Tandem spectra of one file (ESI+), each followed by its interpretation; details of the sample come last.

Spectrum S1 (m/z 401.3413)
81.0692 60 C6H9+
83.0856 34 C6H11+
91.0540 24 C7H7+
93.0698 37 C7H9+
95.0855 84 C7H11+
105.0695 29 C8H9+
107.0853 100 C8H11+
109.1012 98 C8H13+
119.0846 27 C9H11+
121.1012 55 C9H13+
123.1165 27 C9H15+
131.0852 21 C10H11+
133.1011 68 C10H13+
135.1168 64 C10H15+
147.1163 36 C11H15+
148.1211 21
149.1326 40 C11H17+
159.1163 97 C12H15+
161.1331 31 C12H17+
163.1480 49 C12H19+
173.1312 35
175.1479 35 C13H19+
187.1466 20
189.1638 24 C14H21+
255.2132 19
257.2265 44 C19H29+ (loss of C8H16O2)
365.3192 51 C27H41+ (loss of 2 H2O)
383.3324 33
-> [M+H]+ of C27H44O2; best candidate, uncertain: Calcidiol, C=C1CCC(O)CC1=CC=C1CCCC2(C)C1CCC2C(C)CCCC(C)(C)O. Likely class: Steroids and steroid derivatives. Confidence 0.64.
Candidates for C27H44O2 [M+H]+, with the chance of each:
- Calcidiol, C=C1CCC(O)CC1=CC=C1CCCC2(C)C1CCC2C(C)CCCC(C)(C)O (0.64)
- 25-epoxycholesterol, CC(CCC1OC1(C)C)C1CCC2C3CC=C4CC(O)CCC4(C)C3CCC12C (0.08)
- CC(CCCC1(O)CC1)C1CCC2C3CC=C4CC(O)CCC4(C)C3CCC12C (0.05)
- cholesta-5,7-dien-3beta,25-diol, CC(CCCC(C)(C)O)C1CCC2C3=CC=C4CC(O)CCC4(C)C3CCC21C (0.05)
- something else (0.18)

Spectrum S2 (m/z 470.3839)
43.0547 5 C3H7+
67.0540 3
69.0696 3
71.0854 4 C5H11+
95.0850 4
97.1004 2
99.0807 6 C6H11O+
109.1005 2
163.1469 3
203.1790 3
209.1525 2
217.1951 2
273.2585 4
279.2317 2
281.2120 3
291.2683 10 C20H35O+ (loss of C7H17NO4)
371.3294 4
375.3248 2
389.3410 100 C26H45O2+ (loss of CH7NO3)
390.3448 13
391.3561 4
399.3251 4
400.3279 2
407.3502 8 C26H47O3+ (loss of CH5NO2)
417.3360 34 C27H45O3+ (loss of 2 H2O + NH3)
418.3359 3
434.3700 2
435.3463 7 C27H47O4+ (loss of H2O + NH3)
-> Best ion formula, uncertain: C27H52NO5+. Confidence 0.77.

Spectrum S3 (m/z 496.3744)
58.0644 1
60.0808 2
86.0964 4
104.1070 100 C5H14NO+
105.1109 2
125.0001 2
184.0732 23 C5H15NO4P+
478.3294 2
496.3738 41 C25H55NO6P+ precursor
-> Probably LPC O-17:0, C25H54NO6P, as [M+H]+. Confidence 0.80.

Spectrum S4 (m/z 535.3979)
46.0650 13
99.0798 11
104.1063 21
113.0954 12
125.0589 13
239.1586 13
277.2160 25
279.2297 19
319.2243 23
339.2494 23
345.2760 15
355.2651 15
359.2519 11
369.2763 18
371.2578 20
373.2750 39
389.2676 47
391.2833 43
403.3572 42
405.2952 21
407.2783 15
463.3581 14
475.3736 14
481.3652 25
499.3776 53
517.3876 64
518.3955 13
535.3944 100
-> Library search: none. No formula scored well. Neutral losses: H2O to 517.3876, 2 H2O to 499.3776, 3 H2O to 481.3652. Fragments with one fitting formula: 104.1063 C5H14NO+, 46.0650 C2H8N+.

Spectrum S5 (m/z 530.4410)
46.0657 34
86.0955 25
95.0881 11
97.1007 28 C7H13+
104.1067 50
111.1144 6
125.0968 6 C8H13O+
125.1308 10
135.1167 9 C10H15+
137.0930 5
137.1320 11 C10H17+
139.1098 7
141.1261 12
155.1048 5
161.1332 9 C12H17+
161.9857 5
163.1476 7 C12H19+
177.1630 6 C13H21+
193.1566 6
244.8845 5
245.2258 20 C18H29+
253.2097 6
253.2514 8 C17H33O+
263.2369 18 C18H31O+
281.2467 100 C18H33O2+
282.2525 12
471.2831 82
472.2833 6
-> Best ion formula, uncertain: C30H60NO6+. Confidence 0.58.

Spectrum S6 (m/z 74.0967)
42.0352 5
44.0499 30 C2H6N+ (loss of C2H6)
46.0656 100 C2H8N+ (loss of C2H4)
46.0901 1
74.0963 21 C4H12N+ precursor
-> The ion is C4H12N+. Confidence 1.00.

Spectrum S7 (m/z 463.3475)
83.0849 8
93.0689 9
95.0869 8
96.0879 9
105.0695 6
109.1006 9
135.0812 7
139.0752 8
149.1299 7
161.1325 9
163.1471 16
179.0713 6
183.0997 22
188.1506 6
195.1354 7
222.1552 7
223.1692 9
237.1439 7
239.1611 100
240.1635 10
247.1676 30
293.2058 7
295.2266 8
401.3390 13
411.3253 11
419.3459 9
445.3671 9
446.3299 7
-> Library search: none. No formula scored well. Fragments with one fitting formula: 161.1325 C12H17+, 109.1006 C8H13+, 105.0695 C8H9+, 83.0849 C6H11+.

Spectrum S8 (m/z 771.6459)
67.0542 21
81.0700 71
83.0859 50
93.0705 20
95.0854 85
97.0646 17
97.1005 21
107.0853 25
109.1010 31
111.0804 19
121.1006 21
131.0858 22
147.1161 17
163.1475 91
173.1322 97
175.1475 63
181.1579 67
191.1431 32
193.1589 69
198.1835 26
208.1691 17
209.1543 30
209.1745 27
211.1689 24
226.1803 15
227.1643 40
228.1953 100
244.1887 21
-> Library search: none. No formula scored well. Fragments with one fitting formula: 173.1322 C13H17+, 163.1475 C12H19+, 131.0858 C10H11+, 121.1006 C9H13+, 111.0804 C7H11O+, 109.1010 C8H13+, 107.0853 C8H11+, 97.0646 C6H9O+, 95.0854 C7H11+, 83.0859 C6H11+, 81.0700 C6H9+, 67.0542 C5H7+.

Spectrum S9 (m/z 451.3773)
57.0703 12 C4H9+
67.0549 13 C5H7+
69.0697 18 C5H9+
81.0694 13 C6H9+
83.0853 19 C6H11+
95.0859 31 C7H11+
97.1011 28 C7H13+
99.0810 7 C6H11O+
107.0856 9 C8H11+
109.1008 14 C8H13+
111.1157 10
123.1169 7 C9H15+
133.1019 11 C10H13+
147.1160 8 C11H15+
151.1129 7
159.1176 7 C12H15+
161.1328 7 C12H17+
187.1483 8 C14H19+
207.1731 8
389.3409 19 C26H45O2+ (loss of C2H6O2)
391.3554 12 C26H47O2+ (loss of C2H4O2)
397.3456 9 C28H45O+ (loss of 3 H2O)
399.3221 9
405.3719 9 C27H49O2+ (loss of CH2O2)
415.3550 100
416.3598 10
417.3362 11 C27H45O3+ (loss of CH6O)
433.3669 34 C28H49O3+ (loss of H2O)
-> Best ion formula, uncertain: C28H51O4+. Confidence 0.69.

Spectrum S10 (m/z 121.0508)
43.0287 3
52.0188 4 C3H2N+ (loss of C2H3N3)
59.9304 1
65.0374 1
67.0294 18 C3H3N2+ (loss of C2H2N2)
67.0537 1
70.0638 1
77.0385 3
79.0531 2
81.0665 1
88.9813 1
93.0683 2
94.0400 70 C4H4N3+ (loss of HCN)
104.0259 1
121.0503 100 C5H5N4+ precursor
-> [M+H]+ of C5H4N4, probably Purine, c1ncc2nc[nH]c2n1. Confidence 0.86.
Candidates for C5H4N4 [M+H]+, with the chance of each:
- Purine, c1ncc2nc[nH]c2n1 (0.86)
- something else (0.14)

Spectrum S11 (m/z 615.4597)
57.0701 2 C4H9+
71.0839 1
81.0697 1 C6H9+
83.0850 1 C6H11+
97.1012 1 C7H13+
111.1152 2
119.0858 1 C9H11+
121.1019 1 C9H13+
123.1145 1
125.1314 1 C9H17+
137.0965 1 C9H13O+
139.1098 1 C7H16NaO+
161.1329 1 C12H17+
166.1307 1
181.1569 1 C10H22NaO+
193.1564 1 C11H22NaO+
199.1706 1
221.2271 1 C16H29+
245.2286 1
263.2349 4 C16H32NaO+
269.2097 1
281.2482 12 C18H33O2+
282.2503 1
337.2326 2
597.5051 1
615.4576 100 C36H64NaO6+ precursor
-> Best ion formula, uncertain: C36H64NaO6+. Confidence 0.54.

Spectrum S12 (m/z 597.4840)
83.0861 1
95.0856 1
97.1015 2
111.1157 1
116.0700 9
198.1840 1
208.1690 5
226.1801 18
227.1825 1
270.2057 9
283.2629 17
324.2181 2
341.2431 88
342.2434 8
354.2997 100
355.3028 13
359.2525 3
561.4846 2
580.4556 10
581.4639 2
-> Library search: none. Formula candidates: C34H65N2O6+ (score 0.83, explains 79%). If C34H65N2O6+: fragment formulas: 580.4556 C34H62NO6+, 354.2997 C21H40NO3+, 341.2431 C18H33N2O4+, 283.2629 C18H35O2+, 270.2057 C15H28NO3+, 226.1801 C13H24NO2+, 208.1690 C13H22NO+, 116.0700 C5H10NO2+.

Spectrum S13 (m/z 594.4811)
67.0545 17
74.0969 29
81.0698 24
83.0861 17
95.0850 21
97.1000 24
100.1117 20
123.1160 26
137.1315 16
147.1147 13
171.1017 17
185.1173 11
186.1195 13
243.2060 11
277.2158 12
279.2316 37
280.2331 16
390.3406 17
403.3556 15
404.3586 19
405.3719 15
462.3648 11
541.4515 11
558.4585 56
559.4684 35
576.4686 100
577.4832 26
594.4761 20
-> The ion is C36H65O6+. The selected precursor is its M+1 isotope peak.

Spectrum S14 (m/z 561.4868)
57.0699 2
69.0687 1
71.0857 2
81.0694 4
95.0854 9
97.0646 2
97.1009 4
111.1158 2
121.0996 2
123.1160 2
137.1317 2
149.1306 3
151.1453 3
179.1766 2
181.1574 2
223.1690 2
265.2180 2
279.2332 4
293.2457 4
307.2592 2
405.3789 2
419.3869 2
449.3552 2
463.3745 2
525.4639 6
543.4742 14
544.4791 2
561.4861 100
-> The ion is C36H65O4+.

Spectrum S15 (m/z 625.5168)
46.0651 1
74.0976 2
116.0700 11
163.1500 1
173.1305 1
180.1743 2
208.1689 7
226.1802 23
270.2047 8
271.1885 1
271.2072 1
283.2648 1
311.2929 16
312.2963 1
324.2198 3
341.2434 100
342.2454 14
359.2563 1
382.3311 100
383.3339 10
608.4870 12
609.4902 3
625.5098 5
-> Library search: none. Formula candidates: C36H69N2O6+ (score 0.20, explains 61%). Fragments with one fitting formula: 116.0700 C5H10NO2+.

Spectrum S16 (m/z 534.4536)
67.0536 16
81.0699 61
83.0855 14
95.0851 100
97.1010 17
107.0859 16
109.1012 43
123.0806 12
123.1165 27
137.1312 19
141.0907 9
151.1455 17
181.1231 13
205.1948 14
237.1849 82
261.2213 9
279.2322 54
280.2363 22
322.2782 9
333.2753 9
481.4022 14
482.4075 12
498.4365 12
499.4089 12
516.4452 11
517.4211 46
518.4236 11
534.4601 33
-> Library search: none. No formula scored well. Fragments with one fitting formula: 141.0907 C8H13O2+, 123.1165 C9H15+, 123.0806 C8H11O+, 109.1012 C8H13+, 107.0859 C8H11+, 97.1010 C7H13+, 95.0851 C7H11+, 83.0855 C6H11+, 81.0699 C6H9+, 67.0536 C5H7+.

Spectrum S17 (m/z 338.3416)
43.0548 16 C3H7+
55.0546 38 C4H7+
57.0342 14 C3H5O+
57.0703 70 C4H9+
67.0546 13 C5H7+
69.0706 58 C5H9+
71.0860 60 C5H11+
72.0811 14 C4H10N+
81.0703 39 C6H9+
83.0858 100 C6H11+
85.1011 22 C6H13+
95.0852 32 C7H11+
97.1013 54 C7H13+
100.0758 10 C5H10NO+
107.0863 12 C8H11+
109.1009 21 C8H13+
111.0801 17 C7H11O+
111.1166 17 C8H15+
114.0912 22 C6H12NO+
121.1012 17 C9H13+
125.0957 13 C8H13O+
128.1076 12 C7H14NO+
135.1156 20
139.1119 10 C9H15O+ (loss of C13H29N)
149.1319 18 C11H17+ (loss of C11H27NO)
177.1631 9 C13H21+ (loss of C9H23NO)
303.3023 16
338.3401 21 C22H44NO+ precursor
-> A weak lead: FA 22:1 amide, C22H43NO, [M+H]+. Confidence 0.58.

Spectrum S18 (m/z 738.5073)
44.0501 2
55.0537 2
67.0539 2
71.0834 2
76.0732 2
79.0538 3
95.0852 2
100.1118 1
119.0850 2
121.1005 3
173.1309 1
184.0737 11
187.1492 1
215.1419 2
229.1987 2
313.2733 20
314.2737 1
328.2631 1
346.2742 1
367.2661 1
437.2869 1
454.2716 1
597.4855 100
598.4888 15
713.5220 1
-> The ion is C41H73NO8P+.

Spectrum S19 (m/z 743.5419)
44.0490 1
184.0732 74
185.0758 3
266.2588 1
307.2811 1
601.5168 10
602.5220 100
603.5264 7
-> The ion is C41H77NO8P+. The selected precursor is its M+1 isotope peak.

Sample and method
Organism or sample type: Homo sapiens
Instrument: 6545 Q-TOF LC/MS
Dose: 05 uL injection
Study: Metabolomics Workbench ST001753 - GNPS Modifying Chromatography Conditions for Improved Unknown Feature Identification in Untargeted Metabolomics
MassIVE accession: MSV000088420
